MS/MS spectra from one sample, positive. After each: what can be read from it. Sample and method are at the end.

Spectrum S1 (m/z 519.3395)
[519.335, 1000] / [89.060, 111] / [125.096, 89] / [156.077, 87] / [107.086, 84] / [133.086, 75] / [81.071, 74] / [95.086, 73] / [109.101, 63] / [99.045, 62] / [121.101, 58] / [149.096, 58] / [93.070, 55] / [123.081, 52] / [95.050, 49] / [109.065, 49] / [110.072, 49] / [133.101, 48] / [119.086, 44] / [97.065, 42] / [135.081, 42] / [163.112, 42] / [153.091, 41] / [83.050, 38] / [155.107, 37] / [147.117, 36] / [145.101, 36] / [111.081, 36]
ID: Low-mass fragments fit 155.107 C9H15O2+, 147.117 C11H15+, 145.101 C11H13+, 133.101 C10H13+, 121.101 C9H13+, 119.086 C9H11+, 111.081 C7H11O+, 109.101 C8H13+, 107.086 C8H11+, 99.045 C5H7O2+, 97.065 C6H9O+, 95.086 C7H11+, 95.050 C6H7O+, 93.070 C7H9+, 89.060 C4H9O2+, 83.050 C5H7O+, 81.071 C6H9+. Commonly read as 89.060 (polyethylene glycol unit), though other structures fit. Formula: undetermined. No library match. RT 283 s.

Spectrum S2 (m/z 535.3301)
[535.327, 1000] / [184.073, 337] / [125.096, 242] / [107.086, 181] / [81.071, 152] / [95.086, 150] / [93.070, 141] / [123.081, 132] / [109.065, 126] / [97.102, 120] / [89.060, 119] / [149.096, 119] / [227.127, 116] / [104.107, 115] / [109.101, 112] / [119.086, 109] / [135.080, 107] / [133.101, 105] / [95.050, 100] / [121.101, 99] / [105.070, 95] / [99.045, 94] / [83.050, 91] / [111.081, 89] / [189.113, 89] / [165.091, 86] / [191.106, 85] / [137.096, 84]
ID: Low-mass fragments fit 133.101 C10H13+, 123.081 C8H11O+, 121.101 C9H13+, 119.086 C9H11+, 111.081 C7H11O+, 109.101 C8H13+, 107.086 C8H11+, 105.070 C8H9+, 104.107 C5H14NO+, 99.045 C5H7O2+, 97.102 C7H13+, 95.086 C7H11+, 95.050 C6H7O+, 93.070 C7H9+, 89.060 C4H9O2+, 83.050 C5H7O+, 81.071 C6H9+. Commonly read as 104.107 (choline), 89.060 (polyethylene glycol unit), though other structures fit. Formula: undetermined. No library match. RT 283 s.

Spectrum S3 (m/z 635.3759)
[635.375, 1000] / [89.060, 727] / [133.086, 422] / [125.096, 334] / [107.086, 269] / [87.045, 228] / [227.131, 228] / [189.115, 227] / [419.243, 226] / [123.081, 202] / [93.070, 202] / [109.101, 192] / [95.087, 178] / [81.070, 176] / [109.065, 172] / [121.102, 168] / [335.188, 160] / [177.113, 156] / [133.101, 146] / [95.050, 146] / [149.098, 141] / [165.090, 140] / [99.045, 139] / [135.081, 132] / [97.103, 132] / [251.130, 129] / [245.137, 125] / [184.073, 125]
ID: Low-mass fragments fit 135.081 C9H11O+, 133.101 C10H13+, 121.102 C9H13+, 109.101 C8H13+, 109.065 C7H9O+, 107.086 C8H11+, 99.045 C5H7O2+, 95.050 C6H7O+, 93.070 C7H9+, 89.060 C4H9O2+, 87.045 C4H7O2+, 81.070 C6H9+. Commonly read as 89.060 (polyethylene glycol unit), though other structures fit. Formula: undetermined. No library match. RT 283 s.

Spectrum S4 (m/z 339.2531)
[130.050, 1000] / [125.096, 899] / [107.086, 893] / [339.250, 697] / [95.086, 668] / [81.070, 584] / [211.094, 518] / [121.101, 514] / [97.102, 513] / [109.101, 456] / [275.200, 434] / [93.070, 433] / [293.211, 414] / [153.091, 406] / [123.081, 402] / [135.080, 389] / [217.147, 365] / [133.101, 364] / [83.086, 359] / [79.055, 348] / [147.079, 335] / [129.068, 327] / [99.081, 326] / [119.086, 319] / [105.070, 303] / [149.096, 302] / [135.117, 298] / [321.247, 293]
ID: Precursor loses C2H6O to 293.211. Low-mass fragments fit 135.117 C10H15+, 133.101 C10H13+, 130.050 C5H8NO3+, 121.101 C9H13+, 119.086 C9H11+, 109.101 C8H13+, 107.086 C8H11+, 105.070 C8H9+, 99.081 C6H11O+, 97.102 C7H13+, 95.086 C7H11+, 93.070 C7H9+, 83.086 C6H11+, 81.070 C6H9+, 79.055 C6H7+. Formula: undetermined. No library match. RT 284 s.

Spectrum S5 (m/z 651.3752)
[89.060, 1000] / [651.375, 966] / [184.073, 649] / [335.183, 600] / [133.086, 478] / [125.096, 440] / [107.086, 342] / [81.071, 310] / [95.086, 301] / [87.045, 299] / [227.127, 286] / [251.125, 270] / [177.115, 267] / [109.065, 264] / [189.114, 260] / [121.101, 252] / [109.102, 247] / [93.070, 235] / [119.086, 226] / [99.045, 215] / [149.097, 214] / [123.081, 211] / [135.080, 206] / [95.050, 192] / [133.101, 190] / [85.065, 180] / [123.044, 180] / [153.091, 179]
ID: Low-mass fragments fit 149.097 C10H13O+, 133.101 C10H13+, 123.081 C8H11O+, 121.101 C9H13+, 119.086 C9H11+, 109.102 C8H13+, 109.065 C7H9O+, 107.086 C8H11+, 99.045 C5H7O2+, 95.086 C7H11+, 95.050 C6H7O+, 93.070 C7H9+, 89.060 C4H9O2+, 87.045 C4H7O2+, 85.065 C5H9O+, 81.071 C6H9+. Commonly read as 89.060 (polyethylene glycol unit), though other structures fit. Formula: undetermined. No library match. RT 284 s.

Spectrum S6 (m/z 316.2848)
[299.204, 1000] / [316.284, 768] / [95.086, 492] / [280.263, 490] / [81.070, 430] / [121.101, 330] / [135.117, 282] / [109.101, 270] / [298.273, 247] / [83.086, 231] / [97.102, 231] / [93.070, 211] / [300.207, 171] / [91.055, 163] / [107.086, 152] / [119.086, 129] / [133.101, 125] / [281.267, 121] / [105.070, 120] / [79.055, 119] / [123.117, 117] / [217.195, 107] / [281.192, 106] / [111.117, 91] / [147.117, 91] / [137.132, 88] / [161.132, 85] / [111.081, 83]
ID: Best ion formula, uncertain: C18H38NO3+. A better scan would help confirm this. RT 286 s.
Assigned peaks: 79.055: C6H7+ | 81.070: C6H9+ | 83.086: C6H11+ | 91.055: C7H7+ | 93.070: C7H9+ | 95.086: C7H11+ | 97.102: C7H13+ | 105.070: C8H9+ | 107.086: C8H11+ | 109.101: C8H13+ | 111.081: C7H11O+ | 111.117: C8H15+ | 119.086: C9H11+ | 121.101: C9H13+ | 123.117: C9H15+ | 133.101: C10H13+ | 135.117: C10H15+ | 137.132: C10H17+ | 147.117: C11H15+ | 161.132: C12H17+ | 217.195: C16H25+ | 280.263: C18H34NO+ | 298.273: C18H36NO2+ | 316.284: precursor

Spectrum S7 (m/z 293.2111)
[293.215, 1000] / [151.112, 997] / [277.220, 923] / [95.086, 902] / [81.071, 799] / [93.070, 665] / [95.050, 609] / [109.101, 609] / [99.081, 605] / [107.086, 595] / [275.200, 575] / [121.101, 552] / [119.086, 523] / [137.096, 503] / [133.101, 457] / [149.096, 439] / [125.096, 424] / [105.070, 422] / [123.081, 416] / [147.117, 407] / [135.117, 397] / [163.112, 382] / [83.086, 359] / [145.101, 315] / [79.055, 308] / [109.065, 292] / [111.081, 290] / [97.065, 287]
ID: Precursor loses H2O to 275.200. Low-mass fragments fit 147.117 C11H15+, 145.101 C11H13+, 135.117 C10H15+, 133.101 C10H13+, 121.101 C9H13+, 119.086 C9H11+, 111.081 C7H11O+, 109.101 C8H13+, 109.065 C7H9O+, 107.086 C8H11+, 105.070 C8H9+, 99.081 C6H11O+, 97.065 C6H9O+, 95.086 C7H11+, 95.050 C6H7O+, 93.070 C7H9+, 83.086 C6H11+, 81.071 C6H9+, 79.055 C6H7+. Formula: undetermined. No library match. RT 287 s.

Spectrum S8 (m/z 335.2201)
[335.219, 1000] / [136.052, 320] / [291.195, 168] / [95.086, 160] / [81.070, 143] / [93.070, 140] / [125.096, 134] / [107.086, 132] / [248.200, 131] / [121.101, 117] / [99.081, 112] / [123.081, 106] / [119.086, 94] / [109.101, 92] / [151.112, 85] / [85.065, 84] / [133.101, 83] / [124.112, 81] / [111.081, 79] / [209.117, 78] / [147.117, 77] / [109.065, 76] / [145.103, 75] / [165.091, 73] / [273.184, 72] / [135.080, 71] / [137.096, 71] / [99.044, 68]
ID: Low-mass fragments fit 147.117 C11H15+, 133.101 C10H13+, 124.112 C8H14N+, 123.081 C8H11O+, 121.101 C9H13+, 119.086 C9H11+, 111.081 C7H11O+, 109.101 C8H13+, 109.065 C7H9O+, 107.086 C8H11+, 99.081 C6H11O+, 99.044 C5H7O2+, 95.086 C7H11+, 93.070 C7H9+, 85.065 C5H9O+, 81.070 C6H9+. Formula: undetermined. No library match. RT 287 s.

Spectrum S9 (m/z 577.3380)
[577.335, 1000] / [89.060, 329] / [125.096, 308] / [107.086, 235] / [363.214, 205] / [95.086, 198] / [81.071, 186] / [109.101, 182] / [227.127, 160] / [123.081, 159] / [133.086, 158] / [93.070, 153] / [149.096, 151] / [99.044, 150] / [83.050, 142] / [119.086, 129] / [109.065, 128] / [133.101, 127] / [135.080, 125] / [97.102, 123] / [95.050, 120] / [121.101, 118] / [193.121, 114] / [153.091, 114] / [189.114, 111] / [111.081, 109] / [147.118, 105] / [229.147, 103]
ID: Best ion formula, uncertain: C32H49O9+. A better scan would help confirm this. RT 290 s.
Assigned peaks: 81.071: C6H9+ | 83.050: C5H7O+ | 93.070: C7H9+ | 95.050: C6H7O+ | 95.086: C7H11+ | 97.102: C7H13+ | 99.044: C5H7O2+ | 107.086: C8H11+ | 109.065: C7H9O+ | 109.101: C8H13+ | 111.081: C7H11O+ | 119.086: C9H11+ | 121.101: C9H13+ | 123.081: C8H11O+ | 125.096: C8H13O+ | 133.101: C10H13+ | 135.080: C9H11O+ | 149.096: C10H13O+ | 153.091: C9H13O2+ | 227.127: C12H19O4+ | 577.335: precursor

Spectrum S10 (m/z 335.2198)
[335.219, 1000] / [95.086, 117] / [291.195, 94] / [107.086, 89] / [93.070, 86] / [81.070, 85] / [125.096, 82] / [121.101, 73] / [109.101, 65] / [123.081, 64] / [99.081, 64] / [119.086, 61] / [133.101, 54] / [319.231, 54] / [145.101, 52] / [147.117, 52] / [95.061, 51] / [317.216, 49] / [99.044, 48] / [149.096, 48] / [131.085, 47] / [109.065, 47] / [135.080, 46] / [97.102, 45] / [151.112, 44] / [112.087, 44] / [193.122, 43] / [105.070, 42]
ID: Likely formula C18H32O4 ([M+Na]+, ion C18H32NaO4+). This ion alone may not settle the call. RT 294 s.
Assigned peaks: 81.070: C6H9+ | 93.070: C7H9+ | 95.086: C7H11+ | 97.102: C7H13+ | 99.044: C5H7O2+ | 99.081: C6H11O+ | 105.070: C8H9+ | 107.086: C8H11+ | 109.065: C7H9O+ | 109.101: C8H13+ | 119.086: C9H11+ | 121.101: C9H13+ | 123.081: C8H11O+ | 125.096: C8H13O+ | 131.085: C10H11+ | 133.101: C10H13+ | 135.080: C9H11O+ | 145.101: C11H13+ | 147.117: C11H15+ | 149.096: C10H13O+ | 151.112: C10H15O+ | 193.122: C12H17O2+ | 335.219: precursor

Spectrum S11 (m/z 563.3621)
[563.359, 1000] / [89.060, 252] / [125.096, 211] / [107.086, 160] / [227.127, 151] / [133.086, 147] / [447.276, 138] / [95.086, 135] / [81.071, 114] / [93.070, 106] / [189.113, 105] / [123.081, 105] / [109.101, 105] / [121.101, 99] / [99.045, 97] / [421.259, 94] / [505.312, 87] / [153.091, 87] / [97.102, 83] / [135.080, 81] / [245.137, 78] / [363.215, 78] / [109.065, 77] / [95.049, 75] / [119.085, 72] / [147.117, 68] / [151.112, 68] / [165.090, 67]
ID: Best ion formula, uncertain: C28H52NO10+. The selected precursor is its M+1 isotope peak. RT 294 s.

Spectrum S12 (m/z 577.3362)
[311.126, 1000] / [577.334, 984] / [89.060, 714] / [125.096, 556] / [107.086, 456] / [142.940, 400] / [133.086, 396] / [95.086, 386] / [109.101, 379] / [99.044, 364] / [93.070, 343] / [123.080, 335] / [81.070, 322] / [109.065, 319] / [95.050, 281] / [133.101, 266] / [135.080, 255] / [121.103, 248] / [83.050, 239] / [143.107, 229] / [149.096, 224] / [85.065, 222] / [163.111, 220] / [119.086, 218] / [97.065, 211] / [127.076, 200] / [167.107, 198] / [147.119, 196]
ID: Best ion formula, uncertain: C32H49O9+. A better scan would help confirm this. RT 296 s.
Assigned peaks: 81.070: C6H9+ | 83.050: C5H7O+ | 85.065: C5H9O+ | 93.070: C7H9+ | 95.050: C6H7O+ | 95.086: C7H11+ | 97.065: C6H9O+ | 99.044: C5H7O2+ | 107.086: C8H11+ | 109.065: C7H9O+ | 109.101: C8H13+ | 119.086: C9H11+ | 123.080: C8H11O+ | 125.096: C8H13O+ | 127.076: C7H11O2+ | 133.101: C10H13+ | 135.080: C9H11O+ | 143.107: C8H15O2+ | 149.096: C10H13O+ | 163.111: C11H15O+ | 167.107: C10H15O2+ | 577.334: precursor

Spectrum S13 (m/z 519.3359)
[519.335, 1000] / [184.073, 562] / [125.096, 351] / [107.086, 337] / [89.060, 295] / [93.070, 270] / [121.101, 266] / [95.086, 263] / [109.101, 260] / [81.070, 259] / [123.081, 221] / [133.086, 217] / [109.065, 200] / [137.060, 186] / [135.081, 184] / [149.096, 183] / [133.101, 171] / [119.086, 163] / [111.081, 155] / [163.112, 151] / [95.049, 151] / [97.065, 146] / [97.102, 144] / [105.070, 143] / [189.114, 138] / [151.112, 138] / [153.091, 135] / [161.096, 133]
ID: Low-mass fragments fit 133.101 C10H13+, 121.101 C9H13+, 119.086 C9H11+, 111.081 C7H11O+, 109.101 C8H13+, 109.065 C7H9O+, 107.086 C8H11+, 105.070 C8H9+, 97.102 C7H13+, 97.065 C6H9O+, 95.086 C7H11+, 95.049 C6H7O+, 93.070 C7H9+, 89.060 C4H9O2+, 81.070 C6H9+. Commonly read as 89.060 (polyethylene glycol unit), though other structures fit. Ranked ion formulas (unconfirmed): C27H51O7S+ (100% of fragment height). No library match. RT 296 s.

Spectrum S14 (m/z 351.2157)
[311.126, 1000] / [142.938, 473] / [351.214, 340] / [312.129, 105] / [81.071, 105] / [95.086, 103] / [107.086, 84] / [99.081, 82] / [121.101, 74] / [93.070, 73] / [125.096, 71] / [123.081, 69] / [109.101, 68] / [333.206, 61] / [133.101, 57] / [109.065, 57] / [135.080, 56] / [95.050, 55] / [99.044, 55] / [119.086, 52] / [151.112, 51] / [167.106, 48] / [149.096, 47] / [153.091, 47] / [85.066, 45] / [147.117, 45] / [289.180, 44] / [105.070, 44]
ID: Best ion formula, uncertain: C20H31O5+. A better scan would help confirm this. Much of the strong signal is not assigned to this ion. RT 299 s.

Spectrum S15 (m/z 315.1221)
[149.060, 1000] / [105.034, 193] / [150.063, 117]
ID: Likely Diethylene glycol dibenzoate, O=C(OCCOCCOC(=O)c1ccccc1)c1ccccc1 or a close isomer (C18H18O5, [M+H]+). RT 303 s.
Assigned peaks: 105.034: C7H5O+ | 149.060: C9H9O2+
Structure candidates for C18H18O5 [M+H]+, most likely first: Diethylene glycol dibenzoate, O=C(OCCOCCOC(=O)c1ccccc1)c1ccccc1, p=0.42 | other, p=0.58

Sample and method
Listed for the study as a whole: Homo sapiens, environmental samples
Acquired on: Orbitrap (Q-Exactive)
Preparation in this study: Swab samples analysed by untargeted LC-MS/MS on a Q-Exactive Orbitrap.
Study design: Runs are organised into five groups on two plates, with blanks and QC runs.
Sample metadata: material: swab
